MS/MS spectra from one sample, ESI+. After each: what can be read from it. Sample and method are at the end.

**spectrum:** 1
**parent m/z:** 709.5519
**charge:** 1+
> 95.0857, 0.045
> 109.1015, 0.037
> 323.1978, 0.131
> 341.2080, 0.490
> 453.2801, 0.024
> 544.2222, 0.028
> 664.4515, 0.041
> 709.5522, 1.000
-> Fragments with one fitting formula: 109.1015 C8H13+, 95.0857 C7H11+. It comes off at 857 s.

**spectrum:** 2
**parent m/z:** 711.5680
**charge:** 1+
> 57.0704, 0.012
> 67.0547, 0.010
> 69.0704, 0.027 [C5H9+]
> 71.0860, 0.012
> 81.0703, 0.051 [C6H9+]
> 83.0859, 0.016
> 93.0702, 0.028 [C7H9+]
> 95.0859, 0.052 [C7H11+]
> 97.1013, 0.030 [C7H13+]
> 105.0701, 0.025 [C8H9+]
> 107.0854, 0.014
> 109.1012, 0.064 [C8H13+]
> 119.0855, 0.032 [C9H11+]
> 121.1013, 0.027 [C9H13+]
> 123.1165, 0.013
> 133.1008, 0.027 [C10H13+]
> 135.1165, 0.056 [C10H15+]
> 147.1166, 0.073 [C11H15+]
> 149.1320, 0.025 [C11H17+]
> 161.1324, 0.069 [C12H17+]
> 163.1480, 0.010
> 175.1478, 0.035 [C13H19+]
> 325.2131, 0.242 [C20H30NaO2+]
> 343.2237, 0.479 [C20H32NaO3+]
> 369.3506, 0.157
> 370.3546, 0.194
> 706.2977, 0.010
> 711.5671, 1.000 [precursor]
-> Ion formula probably C47H76NaO3+. Estimated probability 0.51. It comes off at 869 s.

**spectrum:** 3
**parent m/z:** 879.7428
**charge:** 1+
> 67.0548, 0.277 [C5H7+]
> 69.0705, 0.217 [C5H9+]
> 71.0861, 0.040 [C5H11+]
> 79.0546, 0.121 [C6H7+]
> 81.0704, 0.395 [C6H9+]
> 83.0860, 0.148 [C6H11+]
> 91.0549, 0.093 [C7H7+]
> 93.0703, 0.214 [C7H9+]
> 95.0859, 0.323 [C7H11+]
> 97.1015, 0.116 [C7H13+]
> 105.0702, 0.101 [C8H9+]
> 107.0857, 0.110 [C8H11+]
> 109.1013, 0.185 [C8H13+]
> 119.0855, 0.125 [C9H11+]
> 121.1012, 0.179 [C9H13+]
> 123.1167, 0.049 [C9H15+]
> 131.0854, 0.089 [C10H11+]
> 133.1014, 0.074 [C10H13+]
> 135.1170, 0.130 [C10H15+]
> 137.1323, 0.040 [C10H17+]
> 145.1008, 0.080 [C11H13+]
> 147.1165, 0.076 [C11H15+]
> 149.1323, 0.082 [C11H17+]
> 159.1161, 0.057
> 161.1322, 0.072 [C12H17+]
> 163.1479, 0.047 [C12H19+]
> 173.1324, 0.044 [C13H17+]
> 175.1485, 0.061 [C13H19+]
> 185.1326, 0.049 [C14H17+]
> 261.2204, 0.043 [C16H30NaO+]
> 339.2892, 0.076
> 523.4494, 0.057 [C34H60NaO2+]
> 541.4582, 0.058 [C34H62NaO3+]
> 597.4866, 0.236
> 599.4998, 0.059 [C37H68NaO4+]
> 879.7411, 1.000 [precursor]
-> Ion C55H100NaO6+, likely [M+Na]+ of C55H100O6; structure open. Class: Glycerolipids. Estimated probability 0.88. It comes off at 872 s.

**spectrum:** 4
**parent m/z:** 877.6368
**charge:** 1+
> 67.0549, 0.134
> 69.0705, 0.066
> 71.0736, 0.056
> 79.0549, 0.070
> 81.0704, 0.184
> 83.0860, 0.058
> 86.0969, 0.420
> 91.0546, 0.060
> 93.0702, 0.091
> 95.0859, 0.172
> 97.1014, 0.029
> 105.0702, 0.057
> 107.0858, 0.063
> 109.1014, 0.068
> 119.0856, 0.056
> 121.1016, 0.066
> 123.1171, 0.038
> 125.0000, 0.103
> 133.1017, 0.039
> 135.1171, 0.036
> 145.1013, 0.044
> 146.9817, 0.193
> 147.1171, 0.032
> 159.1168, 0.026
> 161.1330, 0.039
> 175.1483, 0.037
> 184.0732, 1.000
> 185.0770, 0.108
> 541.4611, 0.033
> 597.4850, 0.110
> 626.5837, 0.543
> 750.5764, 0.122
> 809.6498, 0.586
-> Fragments with one fitting formula: 121.1016 C9H13+, 119.0856 C9H11+, 109.1014 C8H13+, 107.0858 C8H11+, 105.0702 C8H9+, 95.0859 C7H11+, 93.0702 C7H9+, 91.0546 C7H7+, 86.0969 C5H12N+, 83.0860 C6H11+, 81.0704 C6H9+, 79.0549 C6H7+, 69.0705 C5H9+, 67.0549 C5H7+. It comes off at 850 s.

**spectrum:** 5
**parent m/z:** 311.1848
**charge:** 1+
> 57.0704, 0.050 [C4H9+]
> 87.9794, 0.034
> 89.0602, 0.038
> 101.8751, 0.031
> 153.0536, 0.068
> 153.9688, 0.033
> 181.1225, 0.047 [C11H17O2+]
> 191.1059, 0.040
> 209.1171, 1.000 [C12H17O3+]
> 237.1120, 0.699 [C13H17O4+ (C4H10O lost)]
> 255.1217, 0.211
> 293.1739, 0.059
> 311.1822, 0.168
-> Ion C17H27O5+, likely [M+H]+ of C17H26O5; structure open. Estimated probability 0.83. It comes off at 863 s.

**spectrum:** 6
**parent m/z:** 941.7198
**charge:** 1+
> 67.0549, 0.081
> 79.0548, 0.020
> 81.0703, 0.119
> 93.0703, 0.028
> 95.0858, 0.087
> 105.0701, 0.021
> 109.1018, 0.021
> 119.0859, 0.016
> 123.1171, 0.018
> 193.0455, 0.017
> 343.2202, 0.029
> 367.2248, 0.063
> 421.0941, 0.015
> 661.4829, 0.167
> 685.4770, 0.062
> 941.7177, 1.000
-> Fragments with one fitting formula: 123.1171 C9H15+, 119.0859 C9H11+, 109.1018 C8H13+, 105.0701 C8H9+, 95.0858 C7H11+, 93.0703 C7H9+, 81.0703 C6H9+, 79.0548 C6H7+, 67.0549 C5H7+. It comes off at 864 s.

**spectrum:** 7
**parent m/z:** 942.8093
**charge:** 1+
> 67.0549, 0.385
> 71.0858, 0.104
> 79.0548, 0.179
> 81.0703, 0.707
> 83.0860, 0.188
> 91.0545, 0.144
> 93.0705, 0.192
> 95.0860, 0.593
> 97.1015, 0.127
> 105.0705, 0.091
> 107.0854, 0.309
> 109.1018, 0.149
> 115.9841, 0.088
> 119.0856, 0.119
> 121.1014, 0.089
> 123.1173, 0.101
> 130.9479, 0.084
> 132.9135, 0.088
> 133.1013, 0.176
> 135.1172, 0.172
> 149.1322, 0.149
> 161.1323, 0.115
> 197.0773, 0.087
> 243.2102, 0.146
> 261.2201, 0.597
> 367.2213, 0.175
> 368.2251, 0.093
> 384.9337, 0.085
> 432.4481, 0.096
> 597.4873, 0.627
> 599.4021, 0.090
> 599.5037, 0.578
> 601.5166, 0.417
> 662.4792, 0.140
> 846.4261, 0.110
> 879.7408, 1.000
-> Fragments with one fitting formula: 161.1323 C12H17+, 149.1322 C11H17+, 135.1172 C10H15+, 133.1013 C10H13+, 123.1173 C9H15+, 121.1014 C9H13+, 119.0856 C9H11+, 109.1018 C8H13+, 107.0854 C8H11+, 105.0705 C8H9+, 97.1015 C7H13+, 95.0860 C7H11+, 93.0705 C7H9+, 91.0545 C7H7+, 83.0860 C6H11+, 81.0703 C6H9+, 79.0548 C6H7+, 71.0858 C5H11+, 67.0549 C5H7+. It comes off at 867 s.

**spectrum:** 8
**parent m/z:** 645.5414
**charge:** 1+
> 55.9282, 0.032
> 95.0857, 0.045 [C7H11+]
> 109.1014, 0.035 [C8H13+]
> 131.0859, 0.040 [C10H11+]
> 369.3498, 0.062
> 495.4391, 0.041 [C29H60NaO4+]
> 538.4594, 0.039
> 645.5417, 1.000 [precursor]
-> Ion C39H74NaO5+, likely [M+Na]+ of C39H74O5; structure open. Estimated probability 0.70. It comes off at 859 s.

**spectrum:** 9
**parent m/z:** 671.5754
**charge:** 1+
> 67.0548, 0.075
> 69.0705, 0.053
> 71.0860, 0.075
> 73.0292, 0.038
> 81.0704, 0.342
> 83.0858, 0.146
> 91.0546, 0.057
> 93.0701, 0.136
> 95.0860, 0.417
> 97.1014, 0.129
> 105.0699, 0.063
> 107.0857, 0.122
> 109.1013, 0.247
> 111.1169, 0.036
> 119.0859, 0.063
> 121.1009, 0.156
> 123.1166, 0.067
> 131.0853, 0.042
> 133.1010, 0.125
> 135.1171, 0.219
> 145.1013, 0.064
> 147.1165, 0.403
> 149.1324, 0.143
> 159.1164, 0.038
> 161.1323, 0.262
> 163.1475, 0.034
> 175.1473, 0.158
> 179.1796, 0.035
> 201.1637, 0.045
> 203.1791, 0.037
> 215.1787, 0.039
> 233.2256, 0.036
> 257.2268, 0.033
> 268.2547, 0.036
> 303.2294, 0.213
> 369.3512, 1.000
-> Ranked ion formulas (unconfirmed): C47H75O2+, score 0.71. Top candidate: [M+H]+ of C47H74O2. If C47H75O2+: fragments: 369.3512 C27H45+, 201.1637 C15H21+, 161.1323 C12H17+, 149.1324 C11H17+, 147.1165 C11H15+, 145.1013 C11H13+, 135.1171 C10H15+, 133.1010 C10H13+, 131.0853 C10H11+, 123.1166 C9H15+, 121.1009 C9H13+, 119.0859 C9H11+, 109.1013 C8H13+, 107.0857 C8H11+, 105.0699 C8H9+, 97.1014 C7H13+, 95.0860 C7H11+, 93.0701 C7H9+, 91.0546 C7H7+, 83.0858 C6H11+, 81.0704 C6H9+, 71.0860 C5H11+, 69.0705 C5H9+, 67.0548 C5H7+. It comes off at 869 s.

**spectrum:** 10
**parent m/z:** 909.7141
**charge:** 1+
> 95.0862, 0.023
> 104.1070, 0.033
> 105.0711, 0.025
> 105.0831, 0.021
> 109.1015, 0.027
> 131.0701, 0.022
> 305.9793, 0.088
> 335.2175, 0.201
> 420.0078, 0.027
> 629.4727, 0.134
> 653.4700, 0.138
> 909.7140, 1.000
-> Fragments with one fitting formula: 109.1015 C8H13+, 104.1070 C5H14NO+, 95.0862 C7H11+. It comes off at 851 s.

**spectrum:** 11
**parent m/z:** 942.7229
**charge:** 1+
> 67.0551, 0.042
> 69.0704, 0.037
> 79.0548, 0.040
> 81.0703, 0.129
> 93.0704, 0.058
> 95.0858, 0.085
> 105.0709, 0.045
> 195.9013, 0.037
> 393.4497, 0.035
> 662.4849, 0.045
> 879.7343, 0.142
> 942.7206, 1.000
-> Fragments with one fitting formula: 105.0709 C8H9+, 95.0858 C7H11+, 93.0704 C7H9+, 81.0703 C6H9+, 79.0548 C6H7+, 69.0704 C5H9+, 67.0551 C5H7+. It comes off at 862 s.

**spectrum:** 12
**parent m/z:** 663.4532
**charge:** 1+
> 54.0670, 0.050
> 57.0706, 0.180 [C4H9+]
> 87.9692, 0.050
> 182.9977, 0.042
> 327.0786, 0.422 [C18H16O4P+]
> 374.0913, 0.056
> 383.1405, 0.365 [C22H24O4P+]
> 439.2007, 0.445
> 495.2647, 1.000 [C30H40O4P+]
> 535.5170, 0.053
> 551.2247, 0.050
> 551.3261, 0.270
> 607.3852, 0.456
> 663.4529, 0.287 [precursor]
-> Ion formula probably C42H64O4P+. The call may need more than this one scan. Estimated probability 0.77. It comes off at 863 s.
Possible structures for C42H63O4P [M+H]+ (probability): Tris(2,4-di-tert-butylphenyl)phosphate, CC(C)(C)c1ccc(OP(=O)(Oc2ccc(C(C)(C)C)cc2C(C)(C)C)Oc2ccc(C(C)(C)C)cc2C(C)(C)C)c(C(C)(C)C)c1, p=0.30 | tris(3,5-ditert-butylphenyl) phosphate, CC(C)(C)c1cc(OP(=O)(Oc2cc(C(C)(C)C)cc(C(C)(C)C)c2)Oc2cc(C(C)(C)C)cc(C(C)(C)C)c2)cc(C(C)(C)C)c1, p=0.03 | none of these, p=0.67

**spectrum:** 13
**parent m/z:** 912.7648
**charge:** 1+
> 67.0548, 0.422 [C5H7+]
> 69.0705, 0.158 [C5H9+]
> 71.0861, 0.148 [C5H11+]
> 79.0547, 0.181 [C6H7+]
> 81.0703, 0.598 [C6H9+]
> 83.0858, 0.151 [C6H11+]
> 91.0542, 0.142 [C7H7+]
> 93.0703, 0.284 [C7H9+]
> 95.0859, 0.543 [C7H11+]
> 97.1016, 0.095 [C7H13+]
> 99.0809, 0.121 [C6H11O+]
> 105.0701, 0.118 [C8H9+]
> 107.0859, 0.201 [C8H11+]
> 109.1013, 0.221 [C8H13+]
> 119.0857, 0.142 [C9H11+]
> 121.1010, 0.222 [C9H13+]
> 123.1166, 0.122 [C9H15+]
> 133.1013, 0.163 [C10H13+]
> 135.1169, 0.157 [C10H15+]
> 145.1012, 0.084 [C11H13+]
> 147.1162, 0.228 [C11H15+]
> 149.1326, 0.104 [C11H17+]
> 161.1323, 0.086 [C12H17+]
> 163.1480, 0.087 [C12H19+]
> 259.2052, 0.148 [C18H27O+]
> 261.2208, 0.086 [C18H29O+]
> 263.2373, 0.081 [C18H31O+]
> 279.2312, 0.105 [C18H31O2+]
> 595.4694, 0.104
> 597.4880, 0.141 [C39H65O4+]
> 599.5026, 0.832 [C39H67O4+]
> 601.5139, 0.205
> 613.4841, 0.096 [C39H65O5+]
> 615.4971, 1.000 [C39H67O5+]
> 877.7264, 0.281 [C57H97O6+ (H2O + NH3 lost)]
> 895.7388, 0.079 [C57H99O7+ (NH3 lost)]
-> Ion formula probably C57H102NO7+. It comes off at 864 s.

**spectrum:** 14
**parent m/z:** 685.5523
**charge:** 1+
> 57.0705, 0.009
> 58.9477, 0.009
> 62.8967, 0.011
> 71.0858, 0.010
> 81.0703, 0.016
> 95.0859, 0.022 [C7H11+]
> 109.1013, 0.024 [C8H13+]
> 135.1169, 0.010
> 147.1164, 0.023 [C11H15+]
> 161.1315, 0.011
> 223.1635, 0.011
> 299.1971, 0.110
> 317.2080, 0.455 [C18H30NaO3+]
> 358.6733, 0.010
> 685.5524, 1.000 [precursor]
-> Ion C45H74NaO3+, likely [M+Na]+ of C45H74O3; structure open. Class: Steroids and steroid derivatives. Estimated probability 0.77. It comes off at 862 s.

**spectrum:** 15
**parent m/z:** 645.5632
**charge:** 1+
> 57.0706, 0.043 [C4H9+]
> 67.0548, 0.056 [C5H7+]
> 69.0707, 0.054 [C5H9+]
> 81.0704, 0.283 [C6H9+]
> 93.0701, 0.081 [C7H9+]
> 95.0859, 0.207 [C7H11+]
> 95.8986, 0.039
> 97.1015, 0.049 [C7H13+]
> 105.0699, 0.067 [C8H9+]
> 107.0854, 0.175 [C8H11+]
> 109.1013, 0.283 [C8H13+]
> 114.0191, 0.038
> 119.0855, 0.069 [C9H11+]
> 121.1014, 0.065 [C9H13+]
> 123.1169, 0.049 [C9H15+]
> 133.1015, 0.066 [C10H13+]
> 135.1166, 0.241 [C10H15+]
> 147.1166, 0.245 [C11H15+]
> 149.1322, 0.178 [C11H17+]
> 161.1321, 0.190 [C12H17+]
> 175.1475, 0.066
> 203.1800, 0.064 [C15H23+]
> 218.1697, 0.044
> 277.2161, 0.299 [C18H29O2+]
> 367.3322, 0.051
> 369.3510, 1.000 [C27H45+]
> 510.6902, 0.045
> 628.1612, 0.048
-> Tentatively the lipid CE 18:4 (C45H72O2, [M+H]+). Estimated probability 0.61. It comes off at 862 s.

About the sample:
Sample origin: Homo sapiens
Instrument: Q-Exactive HF
Study design: Metabolomic and lipidomic profiling of samples from people taking part in intensive mindfulness training retreats. Samples were collected before and after the training to look for molecular changes linked to mindfulness.
Time: before training
Treatment: before mindfulness training (control)
Dataset: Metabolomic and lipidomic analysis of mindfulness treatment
